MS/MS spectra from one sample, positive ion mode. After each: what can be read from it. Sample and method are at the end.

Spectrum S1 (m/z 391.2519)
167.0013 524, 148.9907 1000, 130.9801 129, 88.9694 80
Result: Likely formula C20H38O5S ([M+H]+, ion C20H39O5S+). RT 7.1 min.
Fragment ions: 167.0013 C4H7O5S+; 148.9907 C4H5O4S+; 130.9801 C4H3O3S+; 88.9694 C2HO2S+
Structure candidates for C20H38O5S [M+H]+, most likely first: CCCCC(CC)COC(=O)CS(=O)CC(=O)OCC(CC)CCCC (in silico): 13%; bis(2-ethylhexyl) 2-hydroxysulfanylbutanedioate, CCCCC(CC)COC(=O)CC(SO)C(=O)OCC(CC)CCCC: 4%; something else: 83%

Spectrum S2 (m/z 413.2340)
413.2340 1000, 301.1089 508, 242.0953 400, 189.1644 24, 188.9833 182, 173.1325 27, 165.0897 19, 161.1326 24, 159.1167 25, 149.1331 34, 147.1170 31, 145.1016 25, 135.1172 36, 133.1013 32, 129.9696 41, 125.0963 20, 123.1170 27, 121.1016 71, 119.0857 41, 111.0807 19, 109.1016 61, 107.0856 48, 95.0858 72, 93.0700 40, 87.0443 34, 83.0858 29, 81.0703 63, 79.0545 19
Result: Tentative composition C20H38NaO5S+. This scan alone may not settle the call. RT 7.1 min.
Fragment ions: 413.2340 C20H38NaO5S+ (precursor); 301.1089 C12H22NaO5S+; 189.1644 C14H21+; 188.9833 C4H6NaO5S+; 173.1325 C13H17+; 161.1326 C12H17+; 159.1167 C12H15+; 149.1331 C11H17+; 147.1170 C11H15+; 145.1016 C11H13+; 135.1172 C10H15+; 133.1013 C10H13+; 123.1170 C9H15+; 119.0857 C9H11+; 109.1016 C8H13+; 107.0856 C8H11+; 95.0858 C7H11+; 93.0700 C7H9+; 87.0443 C4H7O2+; 83.0858 C6H11+; 81.0703 C6H9+

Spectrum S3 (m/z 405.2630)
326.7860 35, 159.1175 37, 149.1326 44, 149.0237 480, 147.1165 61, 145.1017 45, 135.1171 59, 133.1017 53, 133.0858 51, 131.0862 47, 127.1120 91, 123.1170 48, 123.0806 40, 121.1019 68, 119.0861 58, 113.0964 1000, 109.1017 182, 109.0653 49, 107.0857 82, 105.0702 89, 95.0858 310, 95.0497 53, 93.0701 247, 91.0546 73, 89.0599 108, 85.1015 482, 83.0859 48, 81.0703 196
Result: Likely formula C24H36O5 ([M+H]+, ion C24H37O5+). This scan alone may not settle the call. RT 7.2 min.
Fragment ions: 149.1326 C11H17+; 149.0237 C8H5O3+; 147.1165 C11H15+; 145.1017 C11H13+; 135.1171 C10H15+; 133.1017 C10H13+; 131.0862 C10H11+; 127.1120 C8H15O+; 123.1170 C9H15+; 119.0861 C9H11+; 113.0964 C7H13O+; 109.1017 C8H13+; 109.0653 C7H9O+; 107.0857 C8H11+; 105.0702 C8H9+; 95.0858 C7H11+; 95.0497 C6H7O+; 93.0701 C7H9+; 91.0546 C7H7+; 85.1015 C6H13+; 83.0859 C6H11+; 81.0703 C6H9+

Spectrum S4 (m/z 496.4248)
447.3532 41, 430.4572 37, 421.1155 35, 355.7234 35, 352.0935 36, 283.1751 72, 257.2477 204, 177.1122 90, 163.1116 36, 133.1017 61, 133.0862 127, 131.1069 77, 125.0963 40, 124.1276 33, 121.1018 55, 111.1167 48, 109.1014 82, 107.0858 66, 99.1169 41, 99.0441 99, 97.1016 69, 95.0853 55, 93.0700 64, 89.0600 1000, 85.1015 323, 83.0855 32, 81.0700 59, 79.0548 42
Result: Likely formula C26H54O7 ([M+NH4]+, ion C26H58NO7+). This scan alone may not settle the call. RT 7.2 min.
Fragment ions: 283.1751 C12H27O7+; 257.2477 C16H33O2+; 133.1017 C10H13+; 131.1069 C7H15O2+; 111.1167 C8H15+; 109.1014 C8H13+; 107.0858 C8H11+; 99.1169 C7H15+; 99.0441 C5H7O2+; 97.1016 C7H13+; 95.0853 C7H11+; 93.0700 C7H9+; 85.1015 C6H13+; 81.0700 C6H9+; 79.0548 C6H7+
Structure candidates for C26H54O7 [M+NH4]+, most likely first: 3,6,9,12,15,18-Hexaoxadotriacontan-1-ol, CCCCCCCCCCCCCCOCCOCCOCCOCCOCCOCCO: 25%; CCCCCCCCCCCCC(C)OCCOCCOCCOCCOCCOCCO (in silico): 5%; something else: 70%

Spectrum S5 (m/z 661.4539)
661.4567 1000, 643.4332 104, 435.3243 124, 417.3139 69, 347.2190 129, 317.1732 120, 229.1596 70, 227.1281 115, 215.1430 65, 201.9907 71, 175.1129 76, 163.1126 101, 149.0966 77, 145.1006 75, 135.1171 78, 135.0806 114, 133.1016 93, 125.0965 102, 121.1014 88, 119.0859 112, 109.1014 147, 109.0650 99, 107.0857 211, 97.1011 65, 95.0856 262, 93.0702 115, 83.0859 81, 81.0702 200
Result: Fragments with one fitting formula: 163.1126 C11H15O+, 149.0966 C10H13O+, 135.1171 C10H15+, 133.1016 C10H13+, 119.0859 C9H11+, 109.1014 C8H13+, 109.0650 C7H9O+, 107.0857 C8H11+, 97.1011 C7H13+, 95.0856 C7H11+, 93.0702 C7H9+, 83.0859 C6H11+, 81.0702 C6H9+. Formula: undetermined. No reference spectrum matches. RT 7.2 min.

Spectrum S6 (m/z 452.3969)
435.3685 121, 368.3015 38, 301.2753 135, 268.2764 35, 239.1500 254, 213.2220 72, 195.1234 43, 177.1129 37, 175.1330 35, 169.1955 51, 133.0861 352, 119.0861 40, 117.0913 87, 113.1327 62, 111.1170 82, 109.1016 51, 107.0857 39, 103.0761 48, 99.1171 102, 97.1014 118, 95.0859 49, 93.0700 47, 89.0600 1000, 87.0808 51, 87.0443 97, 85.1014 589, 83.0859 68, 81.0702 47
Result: [M+NH4]+ of C24H50O6; a weak lead is CCCCCCCCCCCCCCOCCOCCOCCOCCOCCO or something close to it. Likely class: Organooxygen compounds. RT 7.2 min.
Fragment ions: 435.3685 C24H51O6+; 239.1500 C10H23O6+; 213.2220 C14H29O+; 195.1234 C8H19O5+; 169.1955 C12H25+; 117.0913 C6H13O2+; 113.1327 C8H17+; 111.1170 C8H15+; 109.1016 C8H13+; 103.0761 C5H11O2+; 99.1171 C7H15+; 97.1014 C7H13+; 95.0859 C7H11+; 93.0700 C7H9+; 87.0808 C5H11O+; 87.0443 C4H7O2+; 85.1014 C6H13+; 83.0859 C6H11+; 81.0702 C6H9+
Structure candidates for C24H50O6 [M+NH4]+, most likely first: CCCCCCCCCCCCCCOCCOCCOCCOCCOCCO: 66%; something else: 34%

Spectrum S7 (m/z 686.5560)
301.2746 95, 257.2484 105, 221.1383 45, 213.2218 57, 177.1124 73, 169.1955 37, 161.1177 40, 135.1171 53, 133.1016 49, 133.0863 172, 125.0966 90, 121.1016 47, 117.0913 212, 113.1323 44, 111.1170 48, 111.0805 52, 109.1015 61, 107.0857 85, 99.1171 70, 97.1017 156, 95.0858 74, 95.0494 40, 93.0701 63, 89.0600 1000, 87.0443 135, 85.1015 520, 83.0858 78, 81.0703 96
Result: Candidate ion formulas, none certain: C39H76NO8+ 0.52. Top candidate: [M+H]+ of C39H75NO8. If C39H76NO8+: fragments: 301.2746 C18H37O3+, 257.2484 C16H33O2+, 213.2218 C14H29O+, 135.1171 C10H15+, 133.1016 C10H13+, 117.0913 C6H13O2+, 113.1323 C8H17+, 111.1170 C8H15+, 111.0805 C7H11O+, 109.1015 C8H13+, 107.0857 C8H11+, 99.1171 C7H15+, 97.1017 C7H13+, 95.0858 C7H11+, 93.0701 C7H9+, 87.0443 C4H7O2+, 85.1015 C6H13+, 83.0858 C6H11+, 81.0703 C6H9+. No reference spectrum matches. RT 7.2 min.

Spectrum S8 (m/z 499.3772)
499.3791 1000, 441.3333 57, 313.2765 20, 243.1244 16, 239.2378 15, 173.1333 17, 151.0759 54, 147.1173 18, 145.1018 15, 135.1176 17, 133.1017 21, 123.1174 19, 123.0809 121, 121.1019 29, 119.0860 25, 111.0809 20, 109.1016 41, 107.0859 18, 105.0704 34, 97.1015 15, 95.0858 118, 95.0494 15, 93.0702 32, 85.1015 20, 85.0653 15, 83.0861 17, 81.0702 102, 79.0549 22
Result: Tentative composition C32H51O4+. This scan alone may not settle the call. RT 7.2 min.
Fragment ions: 499.3791 C32H51O4+ (precursor); 239.2378 C16H31O+; 173.1333 C13H17+; 151.0759 C9H11O2+; 147.1173 C11H15+; 145.1018 C11H13+; 135.1176 C10H15+; 133.1017 C10H13+; 123.1174 C9H15+; 119.0860 C9H11+; 111.0809 C7H11O+; 109.1016 C8H13+; 107.0859 C8H11+; 105.0704 C8H9+; 97.1015 C7H13+; 95.0858 C7H11+; 95.0494 C6H7O+; 93.0702 C7H9+; 85.1015 C6H13+; 85.0653 C5H9O+; 83.0861 C6H11+; 81.0702 C6H9+; 79.0549 C6H7+

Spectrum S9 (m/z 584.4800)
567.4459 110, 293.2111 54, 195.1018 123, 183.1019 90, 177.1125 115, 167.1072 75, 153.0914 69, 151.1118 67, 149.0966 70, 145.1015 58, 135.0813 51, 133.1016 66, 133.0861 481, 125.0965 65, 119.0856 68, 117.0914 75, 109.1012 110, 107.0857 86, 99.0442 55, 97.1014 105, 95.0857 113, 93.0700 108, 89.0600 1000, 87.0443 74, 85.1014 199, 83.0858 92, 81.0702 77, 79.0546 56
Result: Fragments with one fitting formula: 149.0966 C10H13O+, 145.1015 C11H13+, 133.1016 C10H13+, 119.0856 C9H11+, 117.0914 C6H13O2+, 109.1012 C8H13+, 107.0857 C8H11+, 97.1014 C7H13+, 95.0857 C7H11+, 93.0700 C7H9+, 89.0600 C4H9O2+, 87.0443 C4H7O2+, 85.1014 C6H13+, 83.0858 C6H11+, 81.0702 C6H9+, 79.0546 C6H7+. Formula: undetermined. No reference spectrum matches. RT 7.2 min.

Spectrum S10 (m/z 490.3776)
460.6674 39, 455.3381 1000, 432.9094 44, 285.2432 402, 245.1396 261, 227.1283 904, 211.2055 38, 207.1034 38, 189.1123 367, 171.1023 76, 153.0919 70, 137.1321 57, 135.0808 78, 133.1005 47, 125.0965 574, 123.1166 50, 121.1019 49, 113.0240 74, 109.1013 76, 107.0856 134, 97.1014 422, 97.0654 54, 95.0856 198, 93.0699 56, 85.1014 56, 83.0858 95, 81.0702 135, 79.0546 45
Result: Tentative composition C26H52NO7+. RT 7.2 min.
Fragment ions: 455.3381 C26H47O6+; 285.2432 C17H33O3+; 245.1396 C12H21O5+; 227.1283 C12H19O4+; 189.1123 C9H17O4+; 171.1023 C9H15O3+; 153.0919 C9H13O2+; 137.1321 C10H17+; 133.1005 C10H13+; 123.1166 C9H15+; 113.0240 C5H5O3+; 109.1013 C8H13+; 107.0856 C8H11+; 97.1014 C7H13+; 97.0654 C6H9O+; 95.0856 C7H11+; 93.0699 C7H9+; 85.1014 C6H13+; 83.0858 C6H11+; 81.0702 C6H9+; 79.0546 C6H7+

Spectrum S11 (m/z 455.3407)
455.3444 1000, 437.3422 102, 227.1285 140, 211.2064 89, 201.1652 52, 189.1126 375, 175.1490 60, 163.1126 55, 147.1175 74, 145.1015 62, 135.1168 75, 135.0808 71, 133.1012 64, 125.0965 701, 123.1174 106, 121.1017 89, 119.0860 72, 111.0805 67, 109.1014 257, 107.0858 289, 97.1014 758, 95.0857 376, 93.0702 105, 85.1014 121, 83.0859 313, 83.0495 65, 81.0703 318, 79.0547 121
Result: Fragments with one fitting formula: 163.1126 C11H15O+, 147.1175 C11H15+, 145.1015 C11H13+, 135.1168 C10H15+, 133.1012 C10H13+, 123.1174 C9H15+, 119.0860 C9H11+, 109.1014 C8H13+, 107.0858 C8H11+, 97.1014 C7H13+, 95.0857 C7H11+, 93.0702 C7H9+, 85.1014 C6H13+, 83.0859 C6H11+, 83.0495 C5H7O+, 81.0703 C6H9+, 79.0547 C6H7+. Formula: undetermined. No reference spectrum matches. RT 7.3 min.

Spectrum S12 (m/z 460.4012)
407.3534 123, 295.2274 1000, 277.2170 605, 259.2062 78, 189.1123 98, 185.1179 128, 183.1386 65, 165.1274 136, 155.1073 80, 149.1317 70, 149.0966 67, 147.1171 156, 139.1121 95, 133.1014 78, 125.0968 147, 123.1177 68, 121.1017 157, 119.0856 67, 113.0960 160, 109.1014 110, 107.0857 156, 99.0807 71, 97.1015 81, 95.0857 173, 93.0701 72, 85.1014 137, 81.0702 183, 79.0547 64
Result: Fragments with one fitting formula: 155.1073 C9H15O2+, 149.0966 C10H13O+, 147.1171 C11H15+, 139.1121 C9H15O+, 133.1014 C10H13+, 123.1177 C9H15+, 119.0856 C9H11+, 109.1014 C8H13+, 107.0857 C8H11+, 99.0807 C6H11O+, 97.1015 C7H13+, 95.0857 C7H11+, 93.0701 C7H9+, 85.1014 C6H13+, 81.0702 C6H9+, 79.0547 C6H7+. Candidate ion formulas, none certain: C26H54NO5+ 0.46. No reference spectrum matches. RT 7.3 min.

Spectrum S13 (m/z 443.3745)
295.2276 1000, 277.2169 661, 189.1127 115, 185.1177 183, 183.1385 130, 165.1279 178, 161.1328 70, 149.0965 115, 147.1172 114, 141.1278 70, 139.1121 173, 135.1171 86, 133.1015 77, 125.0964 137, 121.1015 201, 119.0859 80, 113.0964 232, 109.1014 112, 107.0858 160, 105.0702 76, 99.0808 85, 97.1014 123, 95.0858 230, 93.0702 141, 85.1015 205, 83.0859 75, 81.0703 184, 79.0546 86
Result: Fragments with one fitting formula: 165.1279 C11H17O+, 161.1328 C12H17+, 149.0965 C10H13O+, 147.1172 C11H15+, 141.1278 C9H17O+, 139.1121 C9H15O+, 135.1171 C10H15+, 133.1015 C10H13+, 119.0859 C9H11+, 113.0964 C7H13O+, 109.1014 C8H13+, 107.0858 C8H11+, 105.0702 C8H9+, 99.0808 C6H11O+, 97.1014 C7H13+, 95.0858 C7H11+, 93.0702 C7H9+, 85.1015 C6H13+, 83.0859 C6H11+, 81.0703 C6H9+, 79.0546 C6H7+. Candidate ion formulas, none certain: C26H51O5+ 0.39. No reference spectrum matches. RT 7.3 min.

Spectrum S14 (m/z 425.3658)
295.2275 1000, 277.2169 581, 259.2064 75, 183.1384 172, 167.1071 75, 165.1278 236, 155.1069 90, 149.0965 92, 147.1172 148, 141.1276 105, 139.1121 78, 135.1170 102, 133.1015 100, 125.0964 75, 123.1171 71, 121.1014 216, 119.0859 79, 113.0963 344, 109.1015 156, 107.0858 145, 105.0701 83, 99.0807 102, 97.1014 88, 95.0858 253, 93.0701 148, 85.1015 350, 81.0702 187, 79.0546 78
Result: Fragments with one fitting formula: 165.1278 C11H17O+, 149.0965 C10H13O+, 147.1172 C11H15+, 139.1121 C9H15O+, 135.1170 C10H15+, 133.1015 C10H13+, 123.1171 C9H15+, 119.0859 C9H11+, 113.0963 C7H13O+, 109.1015 C8H13+, 107.0858 C8H11+, 105.0701 C8H9+, 99.0807 C6H11O+, 97.1014 C7H13+, 95.0858 C7H11+, 93.0701 C7H9+, 85.1015 C6H13+, 81.0702 C6H9+, 79.0546 C6H7+. Formula: undetermined. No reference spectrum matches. RT 7.3 min.

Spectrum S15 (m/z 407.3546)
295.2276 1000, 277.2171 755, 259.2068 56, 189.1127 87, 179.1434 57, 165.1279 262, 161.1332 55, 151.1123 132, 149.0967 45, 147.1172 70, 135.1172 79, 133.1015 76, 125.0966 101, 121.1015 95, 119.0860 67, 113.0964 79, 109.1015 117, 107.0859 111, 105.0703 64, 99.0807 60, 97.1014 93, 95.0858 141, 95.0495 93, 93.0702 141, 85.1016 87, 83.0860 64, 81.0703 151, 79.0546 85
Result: Tentative composition C26H47O3+. RT 7.3 min.
Fragment ions: 295.2276 C18H31O3+; 277.2171 C18H29O2+; 179.1434 C12H19O+; 165.1279 C11H17O+; 161.1332 C12H17+; 151.1123 C10H15O+; 149.0967 C10H13O+; 147.1172 C11H15+; 135.1172 C10H15+; 133.1015 C10H13+; 119.0860 C9H11+; 113.0964 C7H13O+; 109.1015 C8H13+; 107.0859 C8H11+; 105.0703 C8H9+; 99.0807 C6H11O+; 97.1014 C7H13+; 95.0858 C7H11+; 95.0495 C6H7O+; 93.0702 C7H9+; 85.1016 C6H13+; 83.0860 C6H11+; 81.0703 C6H9+; 79.0546 C6H7+
Structure candidates for C26H46O3 [M+H]+, most likely first: 2-ethylhexyl 9-(5-pentylfuran-2-yl)nonanoate, CCCCCc1ccc(CCCCCCCCC(=O)OCC(CC)CCCC)o1: 10%; 2-ethylhexyl 8-(5-hexylfuran-2-yl)octanoate, CCCCCCc1ccc(CCCCCCCC(=O)OCC(CC)CCCC)o1: 7%; something else: 83%

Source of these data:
Organism listed for the study: Homo sapiens
Instrument: Q Exactive
Study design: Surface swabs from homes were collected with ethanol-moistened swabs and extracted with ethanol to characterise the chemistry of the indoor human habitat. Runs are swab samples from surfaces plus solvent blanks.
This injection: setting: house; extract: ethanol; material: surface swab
Study: Homechem LCMS data
Keywords: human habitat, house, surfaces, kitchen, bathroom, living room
